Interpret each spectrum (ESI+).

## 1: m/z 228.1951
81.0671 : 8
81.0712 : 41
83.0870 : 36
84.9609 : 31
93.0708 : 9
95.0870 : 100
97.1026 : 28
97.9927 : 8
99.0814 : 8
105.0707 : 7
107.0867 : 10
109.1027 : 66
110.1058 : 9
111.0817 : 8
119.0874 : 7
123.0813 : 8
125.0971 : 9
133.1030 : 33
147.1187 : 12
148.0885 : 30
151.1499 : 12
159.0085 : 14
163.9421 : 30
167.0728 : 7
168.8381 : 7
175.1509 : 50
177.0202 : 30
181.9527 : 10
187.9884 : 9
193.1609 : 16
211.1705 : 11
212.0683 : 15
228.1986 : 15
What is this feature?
Tentative composition C13H26NO2+. This scan alone may not settle the call. tR 254 s.

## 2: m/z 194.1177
89.0611 : 5
107.0507 : 5
109.9602 : 3
113.9638 : 6
131.9746 : 3
133.0876 : 2
135.0440 : 57 <C8H7O2+>
136.0473 : 6
194.1174 : 100 <C11H16NO2+ precursor>
Annotation?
The ion is C11H16NO2+. This scan alone may not settle the call. Estimated probability 0.98. tR 244 s.

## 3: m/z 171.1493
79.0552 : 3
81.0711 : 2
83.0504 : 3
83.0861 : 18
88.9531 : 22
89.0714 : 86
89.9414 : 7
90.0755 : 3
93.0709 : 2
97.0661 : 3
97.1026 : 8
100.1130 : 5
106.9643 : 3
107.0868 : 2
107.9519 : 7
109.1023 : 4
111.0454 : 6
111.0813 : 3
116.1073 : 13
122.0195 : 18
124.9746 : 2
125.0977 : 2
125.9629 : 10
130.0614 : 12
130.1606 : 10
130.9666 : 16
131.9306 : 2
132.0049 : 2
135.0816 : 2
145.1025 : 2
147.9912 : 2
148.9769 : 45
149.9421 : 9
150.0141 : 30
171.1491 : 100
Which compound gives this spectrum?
The ion is C9H19N2O+. This scan alone may not settle the call. tR 247 s.

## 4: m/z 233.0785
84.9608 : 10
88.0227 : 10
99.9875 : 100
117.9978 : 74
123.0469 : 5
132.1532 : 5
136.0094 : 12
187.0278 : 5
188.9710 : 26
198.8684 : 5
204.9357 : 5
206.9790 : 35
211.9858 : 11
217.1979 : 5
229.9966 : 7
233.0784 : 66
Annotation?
Tentative composition C11H14NaO4+. This ion alone may not settle the call. Some main peaks are unassigned, so the spectrum may be mixed. tR 244 s.

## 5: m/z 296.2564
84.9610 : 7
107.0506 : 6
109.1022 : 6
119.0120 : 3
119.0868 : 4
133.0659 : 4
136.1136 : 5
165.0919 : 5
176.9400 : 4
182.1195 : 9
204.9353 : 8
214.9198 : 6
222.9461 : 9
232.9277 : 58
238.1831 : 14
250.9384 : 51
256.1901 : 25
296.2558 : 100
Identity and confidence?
Reads as inorganic or metal-containing ion. This scan alone may not settle the call. Estimated probability 0.77. tR 252 s.

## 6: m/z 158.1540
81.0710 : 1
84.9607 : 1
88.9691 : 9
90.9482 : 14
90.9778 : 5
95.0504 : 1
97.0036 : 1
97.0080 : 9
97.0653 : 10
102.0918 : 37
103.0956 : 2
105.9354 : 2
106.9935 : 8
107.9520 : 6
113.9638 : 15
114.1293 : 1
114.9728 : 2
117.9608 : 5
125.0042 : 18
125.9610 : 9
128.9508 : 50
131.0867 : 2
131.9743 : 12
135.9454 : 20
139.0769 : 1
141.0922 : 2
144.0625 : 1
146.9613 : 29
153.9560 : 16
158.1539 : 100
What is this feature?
Tentative composition C9H20NO+. Some main peaks are unassigned, so the spectrum may be mixed. tR 248 s.

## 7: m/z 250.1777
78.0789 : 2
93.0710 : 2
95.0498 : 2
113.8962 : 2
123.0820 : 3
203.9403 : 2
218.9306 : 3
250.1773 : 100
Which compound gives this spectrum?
The ion is C13H25NNaO2+. This ion alone may not settle the call. tR 247 s.

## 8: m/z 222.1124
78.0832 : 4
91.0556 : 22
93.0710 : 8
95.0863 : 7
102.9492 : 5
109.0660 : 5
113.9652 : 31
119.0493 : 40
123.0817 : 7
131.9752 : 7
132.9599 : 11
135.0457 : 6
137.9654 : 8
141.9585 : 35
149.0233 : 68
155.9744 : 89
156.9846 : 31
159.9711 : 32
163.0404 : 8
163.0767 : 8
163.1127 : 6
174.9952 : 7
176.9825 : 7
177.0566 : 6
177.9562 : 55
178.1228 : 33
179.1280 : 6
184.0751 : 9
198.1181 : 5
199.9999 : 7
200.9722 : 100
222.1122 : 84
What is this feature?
The ion is C12H16NO3+. This scan alone may not settle the call. Some main peaks are unassigned, so the spectrum may be mixed. tR 253 s.

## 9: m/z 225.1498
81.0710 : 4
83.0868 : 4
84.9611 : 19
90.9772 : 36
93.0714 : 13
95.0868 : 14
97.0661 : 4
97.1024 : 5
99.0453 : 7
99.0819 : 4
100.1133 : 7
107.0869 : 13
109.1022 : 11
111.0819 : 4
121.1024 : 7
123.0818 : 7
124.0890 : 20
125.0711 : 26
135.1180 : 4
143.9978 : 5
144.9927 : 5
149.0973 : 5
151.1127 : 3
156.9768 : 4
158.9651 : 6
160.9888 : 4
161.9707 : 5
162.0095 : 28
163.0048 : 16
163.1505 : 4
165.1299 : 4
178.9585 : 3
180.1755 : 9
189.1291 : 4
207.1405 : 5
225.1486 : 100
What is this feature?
Precursor loses H2O to 207.1405, 2 H2O to 189.1291, C2H4O2 to 165.1299. Low-mass fragments fit 151.1127 C10H15O+. tR 249 s.

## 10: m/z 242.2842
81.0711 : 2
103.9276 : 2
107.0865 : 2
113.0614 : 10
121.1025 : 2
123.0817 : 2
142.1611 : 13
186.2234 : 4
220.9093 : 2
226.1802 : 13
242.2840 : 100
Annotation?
Tentative composition C16H36N+. This scan alone may not settle the call. tR 253 s.

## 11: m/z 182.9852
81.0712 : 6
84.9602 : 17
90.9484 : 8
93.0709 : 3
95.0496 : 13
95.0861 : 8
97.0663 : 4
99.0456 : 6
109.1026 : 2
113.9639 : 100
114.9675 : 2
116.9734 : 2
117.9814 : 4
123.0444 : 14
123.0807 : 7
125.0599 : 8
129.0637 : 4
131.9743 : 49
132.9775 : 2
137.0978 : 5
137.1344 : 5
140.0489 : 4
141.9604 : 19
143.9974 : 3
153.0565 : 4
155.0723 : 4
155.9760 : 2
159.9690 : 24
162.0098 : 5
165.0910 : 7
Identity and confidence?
Reads as inorganic or metal-containing ion. Estimated probability 0.80. tR 250 s.

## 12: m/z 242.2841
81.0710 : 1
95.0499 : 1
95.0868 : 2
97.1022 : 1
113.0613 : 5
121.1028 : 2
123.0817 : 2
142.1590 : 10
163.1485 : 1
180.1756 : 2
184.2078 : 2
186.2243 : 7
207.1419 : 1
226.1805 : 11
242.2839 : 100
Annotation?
The ion is C16H36N+. tR 248 s.

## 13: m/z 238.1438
81.0710 : 2
89.0610 : 8
105.0350 : 9
109.0662 : 5
127.0390 : 7 <C6H7O3+>
133.0870 : 2
136.1139 : 5
137.0976 : 4
163.0749 : 7 <C10H11O2+>
178.1225 : 100 <C11H16NO+>
179.1286 : 13
195.1247 : 2
238.1435 : 99 <C13H20NO3+ precursor>
Best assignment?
C13H20NO3+; most likely C13H19NO3 as [M+H]+. No structure assigned. This scan alone may not settle the call. Estimated probability 0.72. tR 249 s.

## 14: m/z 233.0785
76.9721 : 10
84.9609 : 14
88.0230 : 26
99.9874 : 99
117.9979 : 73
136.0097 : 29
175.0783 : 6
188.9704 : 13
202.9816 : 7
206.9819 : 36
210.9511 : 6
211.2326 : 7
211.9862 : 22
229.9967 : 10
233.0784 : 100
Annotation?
The ion is C11H14NaO4+. This ion alone may not settle the call. Some main peaks are unassigned, so the spectrum may be mixed. tR 250 s.

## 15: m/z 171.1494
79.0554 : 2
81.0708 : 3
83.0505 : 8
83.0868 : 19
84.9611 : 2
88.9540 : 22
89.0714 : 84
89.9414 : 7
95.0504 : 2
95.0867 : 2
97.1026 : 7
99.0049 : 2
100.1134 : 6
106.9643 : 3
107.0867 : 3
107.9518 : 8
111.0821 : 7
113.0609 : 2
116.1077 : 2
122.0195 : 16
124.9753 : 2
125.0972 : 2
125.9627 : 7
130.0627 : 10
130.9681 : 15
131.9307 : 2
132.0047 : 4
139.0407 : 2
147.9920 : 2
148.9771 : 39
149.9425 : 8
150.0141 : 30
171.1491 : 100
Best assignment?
The ion is C9H19N2O+. This scan alone may not settle the call. tR 253 s.

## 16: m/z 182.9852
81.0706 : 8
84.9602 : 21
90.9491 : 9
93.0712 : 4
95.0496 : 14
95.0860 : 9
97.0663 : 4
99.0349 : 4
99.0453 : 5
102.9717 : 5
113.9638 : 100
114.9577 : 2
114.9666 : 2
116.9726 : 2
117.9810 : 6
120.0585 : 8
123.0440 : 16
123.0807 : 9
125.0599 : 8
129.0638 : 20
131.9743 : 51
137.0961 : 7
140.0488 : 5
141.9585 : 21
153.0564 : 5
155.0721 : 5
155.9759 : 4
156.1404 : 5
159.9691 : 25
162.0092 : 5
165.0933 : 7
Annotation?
Reads as inorganic or metal-containing ion. Estimated probability 0.80. tR 245 s.

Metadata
Acquired on: Q Exactive
Run type: blank
Project: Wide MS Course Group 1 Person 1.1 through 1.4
